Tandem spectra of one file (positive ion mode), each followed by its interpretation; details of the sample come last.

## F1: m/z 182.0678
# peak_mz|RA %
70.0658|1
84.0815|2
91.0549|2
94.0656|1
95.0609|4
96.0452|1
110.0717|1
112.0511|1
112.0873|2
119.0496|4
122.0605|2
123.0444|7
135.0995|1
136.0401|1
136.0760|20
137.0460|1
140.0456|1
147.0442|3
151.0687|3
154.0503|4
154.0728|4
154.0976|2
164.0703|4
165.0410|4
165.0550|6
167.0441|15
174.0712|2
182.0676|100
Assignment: C6H8N5O2+; most likely C6H7N5O2 as [M+H]+. No structure assigned. tR 0.5 min.

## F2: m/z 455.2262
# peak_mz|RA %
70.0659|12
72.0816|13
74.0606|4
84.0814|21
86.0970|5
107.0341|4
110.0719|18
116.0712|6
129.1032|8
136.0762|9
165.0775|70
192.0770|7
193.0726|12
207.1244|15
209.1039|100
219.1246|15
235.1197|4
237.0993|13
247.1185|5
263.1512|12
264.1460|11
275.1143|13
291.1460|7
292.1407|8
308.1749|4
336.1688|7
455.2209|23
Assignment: By mass alone: 136.0762 C8H10NO+, 129.1032 C6H13N2O+, 116.0712 C5H10NO2+, 110.0719 C5H8N3+, 84.0814 C5H10N+, 72.0816 C4H10N+, 70.0659 C4H8N+. Often a marker: 110.0719 (histidine immonium), 84.0814 (lysine or pipecolate immonium); isomers are possible. tR 0.5 min.

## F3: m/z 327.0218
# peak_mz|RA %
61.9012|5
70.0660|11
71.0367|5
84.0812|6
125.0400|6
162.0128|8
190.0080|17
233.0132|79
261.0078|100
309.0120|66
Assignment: Tentatively Hirudonucleodisulfide b, CSc1c(C(O)CO)sc2nc3[nH]c(=O)[nH]c(=O)c3nc12 (C11H10N4O4S2, [M+H]+). Class: Pteridines and derivatives. tR 1.5 min.
Candidates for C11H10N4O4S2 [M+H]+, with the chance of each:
  Hirudonucleodisulfide b, CSc1c(C(O)CO)sc2nc3[nH]c(=O)[nH]c(=O)c3nc12 (68%)
  something else (32%)
Peak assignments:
  309.0120 C11H9N4O3S2+ (loss of H2O)
  233.0132 C9H5N4O2S+ (loss of C2H6O2S)
  162.0128 C7H4N3S+

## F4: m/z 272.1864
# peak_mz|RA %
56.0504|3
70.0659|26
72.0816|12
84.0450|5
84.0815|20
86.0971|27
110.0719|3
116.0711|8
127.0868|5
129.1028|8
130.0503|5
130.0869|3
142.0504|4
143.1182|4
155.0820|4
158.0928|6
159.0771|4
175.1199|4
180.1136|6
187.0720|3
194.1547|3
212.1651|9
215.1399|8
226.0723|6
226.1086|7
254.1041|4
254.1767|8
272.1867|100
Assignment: Best ion formula, uncertain: C14H26NO4+. Class: Carboxylic acids and derivatives. tR 0.5 min.
Peak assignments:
  272.1867 precursor
  254.1767 C14H24NO3+ (loss of H2O)
  212.1651 C12H22NO2+ (loss of C2H4O2)
  194.1547 C12H20NO+ (loss of C2H6O3)
  142.0504 C6H8NO3+
  130.0869 C6H12NO2+
  130.0503 C5H8NO3+
  116.0711 C5H10NO2+
  86.0971 C5H12N+
  84.0815 C5H10N+
  84.0450 C4H6NO+
  72.0816 C4H10N+
  70.0659 C4H8N+
  56.0504 C3H6N+

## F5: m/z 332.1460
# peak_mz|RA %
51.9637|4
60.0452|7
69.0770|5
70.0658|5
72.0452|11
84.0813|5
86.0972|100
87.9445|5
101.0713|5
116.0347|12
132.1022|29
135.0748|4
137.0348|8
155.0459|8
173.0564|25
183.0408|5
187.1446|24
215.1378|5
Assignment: Ranked ion formulas (unconfirmed): C13H22N3O7+ (82% of fragment height). Top candidate: [M+H]+ of C13H21N3O7. If C13H22N3O7+: fragments: 187.1446 C9H19N2O2+, 183.0408 C7H7N2O4+, 173.0564 C6H9N2O4+, 155.0459 C6H7N2O3+, 137.0348 C6H5N2O2+, 132.1022 C6H14NO2+, 116.0347 C4H6NO3+, 101.0713 C4H9N2O+, 86.0972 C5H12N+, 84.0813 C5H10N+, 72.0452 C3H6NO+, 70.0658 C4H8N+, 60.0452 C2H6NO+. tR 1.6 min.

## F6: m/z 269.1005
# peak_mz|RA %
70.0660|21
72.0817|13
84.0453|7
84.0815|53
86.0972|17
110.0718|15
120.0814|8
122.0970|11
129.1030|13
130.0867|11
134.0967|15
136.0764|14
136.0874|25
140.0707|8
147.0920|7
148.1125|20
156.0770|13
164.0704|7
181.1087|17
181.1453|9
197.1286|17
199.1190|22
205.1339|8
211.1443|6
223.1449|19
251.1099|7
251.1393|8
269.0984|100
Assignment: By mass alone: 156.0770 C6H10N3O2+, 148.1125 C10H14N+, 147.0920 C9H11N2+, 136.0874 C7H10N3+, 136.0764 C8H10NO+, 134.0967 C9H12N+, 130.0867 C6H12NO2+, 129.1030 C6H13N2O+, 122.0970 C8H12N+, 120.0814 C8H10N+, 110.0718 C5H8N3+, 86.0972 C5H12N+, 84.0815 C5H10N+, 84.0453 C4H6NO+, 70.0660 C4H8N+. Often a marker: 136.0764 (tyrosine immonium), 120.0814 (phenylalanine immonium), 110.0718 (histidine immonium); isomers are possible. tR 0.6 min.

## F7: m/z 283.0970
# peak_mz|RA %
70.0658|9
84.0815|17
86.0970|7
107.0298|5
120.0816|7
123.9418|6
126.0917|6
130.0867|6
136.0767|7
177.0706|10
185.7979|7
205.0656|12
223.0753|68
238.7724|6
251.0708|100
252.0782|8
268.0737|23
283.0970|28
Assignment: Losses from the precursor: CH4O to 251.0708, C2H4O2 to 223.0753. By mass alone: 136.0767 C8H10NO+, 130.0867 C6H12NO2+, 126.0917 C7H12NO+, 120.0816 C8H10N+, 86.0970 C5H12N+, 84.0815 C5H10N+, 70.0658 C4H8N+. Often a marker: 84.0815 (lysine or pipecolate immonium); isomers are possible. tR 0.9 min.

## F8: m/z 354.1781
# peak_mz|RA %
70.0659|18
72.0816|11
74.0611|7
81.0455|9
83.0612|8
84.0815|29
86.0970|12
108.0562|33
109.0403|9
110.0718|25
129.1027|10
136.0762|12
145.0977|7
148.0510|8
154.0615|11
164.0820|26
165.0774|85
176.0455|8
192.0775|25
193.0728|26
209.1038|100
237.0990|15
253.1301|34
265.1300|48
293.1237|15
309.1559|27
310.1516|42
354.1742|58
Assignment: Ranked ion formulas (unconfirmed): C15H24N5O5+ (96% of fragment height). Top candidate: [M+H]+ of C15H23N5O5. If C15H24N5O5+: main product ions: 310.1516 C13H20N5O4+, 309.1559 C14H21N4O4+, 265.1300 C12H17N4O3+, 253.1301 C11H17N4O3+, 237.0990 C10H13N4O3+, 209.1038 C9H13N4O2+, 193.0728 C8H9N4O2+, 192.0775 C9H10N3O2+, 176.0455 C8H6N3O2+, 165.0774 C7H9N4O+, 164.0820 C8H10N3O+, 154.0615 C6H8N3O2+, 148.0510 C7H6N3O+, 145.0977 C6H13N2O2+, 136.0762 C8H10NO+, 129.1027 C6H13N2O+, 110.0718 C5H8N3+, 109.0403 C5H5N2O+, 108.0562 C5H6N3+, 86.0970 C5H12N+, 84.0815 C5H10N+, 83.0612 C4H7N2+, 81.0455 C4H5N2+, 74.0611 C3H8NO+, 72.0816 C4H10N+, 70.0659 C4H8N+. tR 0.5 min.

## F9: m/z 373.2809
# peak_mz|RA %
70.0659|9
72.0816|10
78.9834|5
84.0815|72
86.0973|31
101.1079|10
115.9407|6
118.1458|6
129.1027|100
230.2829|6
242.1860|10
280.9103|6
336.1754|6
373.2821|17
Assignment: Tentatively Leu-Lys-Leu, CC(C)CC(N)C(=O)NC(CCCCN)C(=O)NC(CC(C)C)C(=O)O or a related isomer (C18H36N4O4, [M+H]+). Class: Polypeptides. tR 1.5 min.
Peak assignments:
  373.2821 precursor
  129.1027 C6H13N2O+
  101.1079 C5H13N2+
  86.0973 C5H12N+
  84.0815 C5H10N+
  72.0816 C4H10N+
  70.0659 C4H8N+

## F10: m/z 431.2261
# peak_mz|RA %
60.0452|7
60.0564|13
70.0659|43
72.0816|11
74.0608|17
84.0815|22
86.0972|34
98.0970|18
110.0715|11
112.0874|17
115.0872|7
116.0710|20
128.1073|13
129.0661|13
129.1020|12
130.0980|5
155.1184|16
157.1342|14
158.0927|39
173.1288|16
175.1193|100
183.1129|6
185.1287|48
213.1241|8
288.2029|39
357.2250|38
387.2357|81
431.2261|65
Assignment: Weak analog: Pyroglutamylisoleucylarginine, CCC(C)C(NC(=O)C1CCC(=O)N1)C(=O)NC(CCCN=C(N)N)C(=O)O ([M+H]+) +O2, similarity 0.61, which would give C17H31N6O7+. By mass alone: 173.1288 C8H17N2O2+, 158.0927 C6H12N3O2+, 157.1342 C8H17N2O+, 155.1184 C8H15N2O+, 130.0980 C5H12N3O+, 129.0661 C5H9N2O2+, 128.1073 C7H14NO+, 116.0710 C5H10NO2+, 115.0872 C5H11N2O+, 112.0874 C5H10N3+, 110.0715 C5H8N3+, 98.0970 C6H12N+, 86.0972 C5H12N+, 84.0815 C5H10N+, 74.0608 C3H8NO+, 72.0816 C4H10N+, 70.0659 C4H8N+. Often a marker: 86.0972 (leucine or isoleucine immonium), 84.0815 (lysine or pipecolate immonium), 70.0659 (proline immonium); isomers are possible. tR 0.5 min.

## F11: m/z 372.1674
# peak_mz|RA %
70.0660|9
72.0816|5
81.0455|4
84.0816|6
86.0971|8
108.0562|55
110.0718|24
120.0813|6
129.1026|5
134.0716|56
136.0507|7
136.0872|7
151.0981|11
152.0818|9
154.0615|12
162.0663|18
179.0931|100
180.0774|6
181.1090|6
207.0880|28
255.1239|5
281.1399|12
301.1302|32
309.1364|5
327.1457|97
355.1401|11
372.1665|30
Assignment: Best ion formula, uncertain: C18H22N5O4+. tR 2.0 min.
Peak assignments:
  372.1665 precursor
  355.1401 C18H19N4O4+ (loss of NH3)
  327.1457 C17H19N4O3+ (loss of CH3NO)
  309.1364 C17H17N4O2+ (loss of CH5NO2)
  301.1302 C15H17N4O3+ (loss of C3H5NO)
  281.1399 C16H17N4O+ (loss of C2H5NO3)
  255.1239 C14H15N4O+
  207.0880 C9H11N4O2+
  181.1090 C8H13N4O+
  180.0774 C8H10N3O2+
  179.0931 C8H11N4O+
  162.0663 C8H8N3O+
  154.0615 C6H8N3O2+
  152.0818 C7H10N3O+
  151.0981 C7H11N4+
  136.0872 C7H10N3+
  136.0507 C6H6N3O+
  134.0716 C7H8N3+
  129.1026 C6H13N2O+
  120.0813 C8H10N+
  110.0718 C5H8N3+
  108.0562 C5H6N3+
  86.0971 C5H12N+
  84.0816 C5H10N+
  81.0455 C4H5N2+
  72.0816 C4H10N+
  70.0660 C4H8N+

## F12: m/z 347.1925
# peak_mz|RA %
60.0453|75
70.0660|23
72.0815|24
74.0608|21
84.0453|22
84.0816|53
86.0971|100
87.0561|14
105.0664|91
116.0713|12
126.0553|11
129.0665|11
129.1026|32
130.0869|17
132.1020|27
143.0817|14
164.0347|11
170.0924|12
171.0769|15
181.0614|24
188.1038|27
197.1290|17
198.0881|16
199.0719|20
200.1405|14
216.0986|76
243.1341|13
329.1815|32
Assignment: Tentatively Ser-Gln-Ile, CCC(C)C(NC(=O)C(CCC(N)=O)NC(=O)C(N)CO)C(=O)O or a related isomer (C14H26N4O6, [M+H]+). Class: Carboxylic acids and derivatives. tR 0.6 min.
Candidates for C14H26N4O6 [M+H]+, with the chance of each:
  Ser-Gln-Ile, CCC(C)C(NC(=O)C(CCC(N)=O)NC(=O)C(N)CO)C(=O)O (13%)
  Ser-Gln-Leu, CC(C)CC(NC(=O)C(CCC(N)=O)NC(=O)C(N)CO)C(=O)O (10%)
  something else (77%)
Peak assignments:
  243.1341 C11H19N2O4+
  216.0986 C8H14N3O4+
  200.1405 C9H18N3O2+
  199.0719 C8H11N2O4+
  198.0881 C8H12N3O3+
  197.1290 C10H17N2O2+
  188.1038 C7H14N3O3+
  181.0614 C8H9N2O3+
  171.0769 C7H11N2O3+
  170.0924 C7H12N3O2+
  164.0347 C8H6NO3+
  143.0817 C6H11N2O2+
  132.1020 C6H14NO2+
  130.0869 C6H12NO2+
  129.1026 C6H13N2O+
  129.0665 C5H9N2O2+
  126.0553 C6H8NO2+
  116.0713 C5H10NO2+
  105.0664 C3H9N2O2+
  87.0561 C3H7N2O+
  86.0971 C5H12N+
  84.0816 C5H10N+
  84.0453 C4H6NO+
  74.0608 C3H8NO+
  72.0815 C4H10N+
  70.0660 C4H8N+
  60.0453 C2H6NO+

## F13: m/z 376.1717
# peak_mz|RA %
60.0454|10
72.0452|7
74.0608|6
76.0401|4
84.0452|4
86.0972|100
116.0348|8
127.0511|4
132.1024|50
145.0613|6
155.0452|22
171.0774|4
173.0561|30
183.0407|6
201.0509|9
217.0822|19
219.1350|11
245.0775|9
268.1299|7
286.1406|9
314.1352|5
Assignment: C15H26N3O8+; most likely C15H25N3O8 as [M+H]+. No structure assigned. tR 1.6 min.
Candidates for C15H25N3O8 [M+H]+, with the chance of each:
  Glu-Asp-Ile, CCC(C)C(NC(=O)C(CC(=O)O)NC(=O)C(N)CCC(=O)O)C(=O)O (13%)
  Asp-Glu-Ile, CCC(C)C(NC(=O)C(CCC(=O)O)NC(=O)C(N)CC(=O)O)C(=O)O (7%)
  CCC(C)C(NC(=O)C(CC(=O)O)NC(=O)CNC(=O)C(C)O)C(=O)O (in silico) (4%)
  CC(C)CC(NC(=O)C(CC(C(=O)O)C(=O)O)NC(=O)C(C)N)C(=O)O (in silico) (3%)
  something else (73%)
Peak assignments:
  314.1352 C13H20N3O6+ (loss of C2H6O2)
  286.1406 C12H20N3O5+ (loss of C3H6O3)
  268.1299 C12H18N3O4+
  245.0775 C9H13N2O6+
  219.1350 C9H19N2O4+
  217.0822 C8H13N2O5+
  201.0509 C7H9N2O5+
  183.0407 C7H7N2O4+
  173.0561 C6H9N2O4+
  171.0774 C7H11N2O3+
  155.0452 C6H7N2O3+
  145.0613 C5H9N2O3+
  132.1024 C6H14NO2+
  127.0511 C5H7N2O2+
  116.0348 C4H6NO3+
  86.0972 C5H12N+
  84.0452 C4H6NO+
  76.0401 C2H6NO2+
  74.0608 C3H8NO+
  72.0452 C3H6NO+
  60.0454 C2H6NO+

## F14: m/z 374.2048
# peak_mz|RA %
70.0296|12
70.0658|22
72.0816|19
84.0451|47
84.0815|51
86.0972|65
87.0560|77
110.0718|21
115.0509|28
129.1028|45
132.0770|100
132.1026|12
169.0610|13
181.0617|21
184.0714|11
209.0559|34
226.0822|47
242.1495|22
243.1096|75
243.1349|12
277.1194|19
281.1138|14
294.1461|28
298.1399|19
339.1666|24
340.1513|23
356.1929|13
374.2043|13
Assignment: Tentatively Asn-Gln-Ile, CCC(C)C(NC(=O)C(CCC(N)=O)NC(=O)C(N)CC(N)=O)C(=O)O or a related isomer (C15H27N5O6, [M+H]+). Class: Polypeptides. tR 0.6 min.
Candidates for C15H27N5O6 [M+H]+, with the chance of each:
  Asn-Gln-Ile, CCC(C)C(NC(=O)C(CCC(N)=O)NC(=O)C(N)CC(N)=O)C(=O)O (20%)
  Asn-Gln-Leu, CC(C)CC(NC(=O)C(CCC(N)=O)NC(=O)C(N)CC(N)=O)C(=O)O (11%)
  something else (69%)
Peak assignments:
  374.2043 precursor
  356.1929 C15H26N5O5+ (loss of H2O)
  339.1666 C15H23N4O5+ (loss of H2O + NH3)
  298.1399 C13H20N3O5+ (loss of C2H8N2O)
  294.1461 C14H20N3O4+ (loss of CH8N2O2)
  281.1138 C13H17N2O5+ (loss of C2H11N3O)
  277.1194 C14H17N2O4+ (loss of CH11N3O2)
  243.1349 C11H19N2O4+
  243.1096 C9H15N4O4+
  226.0822 C9H12N3O4+
  184.0714 C7H10N3O3+
  181.0617 C8H9N2O3+
  169.0610 C7H9N2O3+
  132.1026 C6H14NO2+
  132.0770 C4H10N3O2+
  129.1028 C6H13N2O+
  115.0509 C4H7N2O2+
  110.0718 C5H8N3+
  87.0560 C3H7N2O+
  86.0972 C5H12N+
  84.0815 C5H10N+
  84.0451 C4H6NO+
  72.0816 C4H10N+
  70.0658 C4H8N+
  70.0296 C3H4NO+

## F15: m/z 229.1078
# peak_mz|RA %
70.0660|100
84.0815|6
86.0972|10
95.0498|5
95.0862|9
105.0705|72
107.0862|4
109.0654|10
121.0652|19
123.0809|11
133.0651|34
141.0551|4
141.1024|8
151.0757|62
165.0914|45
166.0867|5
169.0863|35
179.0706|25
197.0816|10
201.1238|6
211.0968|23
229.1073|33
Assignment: Losses from the precursor: H2O to 211.0968, C2H4O2 to 169.0863, CH2O2 + H2O to 165.0914. By mass alone: 123.0809 C8H11O+, 121.0652 C8H9O+, 109.0654 C7H9O+, 105.0705 C8H9+, 95.0862 C7H11+, 95.0498 C6H7O+, 86.0972 C5H12N+, 84.0815 C5H10N+, 70.0660 C4H8N+. Often a marker: 70.0660 (proline immonium); isomers are possible. tR 0.6 min.

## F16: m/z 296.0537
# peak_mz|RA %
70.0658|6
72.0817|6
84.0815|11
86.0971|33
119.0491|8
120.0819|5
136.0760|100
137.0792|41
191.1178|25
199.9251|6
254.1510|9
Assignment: Best ion formula, uncertain: C14H11NNaO5+. Another ion of the same compound would help confirm this. tR 1.4 min.

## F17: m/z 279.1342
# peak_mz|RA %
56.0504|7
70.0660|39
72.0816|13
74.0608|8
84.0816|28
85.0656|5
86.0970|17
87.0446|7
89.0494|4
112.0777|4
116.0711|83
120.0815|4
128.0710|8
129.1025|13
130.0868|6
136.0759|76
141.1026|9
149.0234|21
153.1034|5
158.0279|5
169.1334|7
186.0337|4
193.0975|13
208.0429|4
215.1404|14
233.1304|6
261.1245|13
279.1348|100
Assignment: Tentatively tyrosyl-proline, NC(Cc1ccc(O)cc1)C(=O)N1CCCC1C(=O)O or a related isomer (C14H18N2O4, [M+H]+). Class: Carboxylic acids and derivatives. tR 0.6 min.
Candidates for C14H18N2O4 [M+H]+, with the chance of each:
  tyrosyl-proline, NC(Cc1ccc(O)cc1)C(=O)N1CCCC1C(=O)O (65%)
  something else (35%)
Peak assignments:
  279.1348 precursor
  261.1245 C14H17N2O3+ (loss of H2O)
  193.0975 C10H13N2O2+ (loss of C4H6O2)
  153.1034 C8H13N2O+
  149.0234 C8H5O3+
  141.1026 C7H13N2O+
  136.0759 C8H10NO+
  130.0868 C6H12NO2+
  129.1025 C6H13N2O+
  128.0710 C6H10NO2+
  120.0815 C8H10N+
  116.0711 C5H10NO2+
  87.0446 C4H7O2+
  86.0970 C5H12N+
  85.0656 C5H9O+
  84.0816 C5H10N+
  74.0608 C3H8NO+
  72.0816 C4H10N+
  70.0660 C4H8N+
  56.0504 C3H6N+

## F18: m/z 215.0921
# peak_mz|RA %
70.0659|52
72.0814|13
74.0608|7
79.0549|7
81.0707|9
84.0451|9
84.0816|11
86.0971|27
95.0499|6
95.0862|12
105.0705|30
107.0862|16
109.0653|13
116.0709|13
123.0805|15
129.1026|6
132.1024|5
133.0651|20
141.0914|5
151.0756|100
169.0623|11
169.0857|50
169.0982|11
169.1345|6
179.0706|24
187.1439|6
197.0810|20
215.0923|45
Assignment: Losses from the precursor: H2O to 197.0810, 2 H2O to 179.0706, CH2O2 + H2O to 151.0756. By mass alone: 169.0982 C8H13N2O2+, 123.0805 C8H11O+, 109.0653 C7H9O+, 107.0862 C8H11+, 105.0705 C8H9+, 95.0862 C7H11+, 95.0499 C6H7O+, 84.0816 C5H10N+, 84.0451 C4H6NO+, 81.0707 C6H9+, 79.0549 C6H7+, 74.0608 C3H8NO+, 72.0814 C4H10N+, 70.0659 C4H8N+. Often a marker: 70.0659 (proline immonium); isomers are possible. tR 0.6 min.

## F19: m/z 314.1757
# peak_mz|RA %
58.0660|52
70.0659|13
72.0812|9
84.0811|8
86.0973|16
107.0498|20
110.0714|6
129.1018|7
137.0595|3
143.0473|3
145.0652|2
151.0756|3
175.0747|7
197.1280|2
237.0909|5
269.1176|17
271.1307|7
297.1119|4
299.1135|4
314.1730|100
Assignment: Losses from the precursor: C2H7N to 269.1176. By mass alone: 110.0714 C5H8N3+, 107.0498 C7H7O+, 86.0973 C5H12N+, 84.0811 C5H10N+, 72.0812 C4H10N+, 70.0659 C4H8N+. Often a marker: 86.0973 (leucine or isoleucine immonium), 70.0659 (proline immonium); isomers are possible. tR 2.0 min.

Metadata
Source: Homo sapiens
Mass spectrometer: Q Exactive
Study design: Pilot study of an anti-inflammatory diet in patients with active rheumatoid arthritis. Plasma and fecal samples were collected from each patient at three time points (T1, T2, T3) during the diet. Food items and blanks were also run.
Extract: methanol-water (1:1)
Time: visit T2
Material: feces
Clinical group: rheumatoid arthritis
Method: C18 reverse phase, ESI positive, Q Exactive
Treatment: anti-inflammatory diet
Title: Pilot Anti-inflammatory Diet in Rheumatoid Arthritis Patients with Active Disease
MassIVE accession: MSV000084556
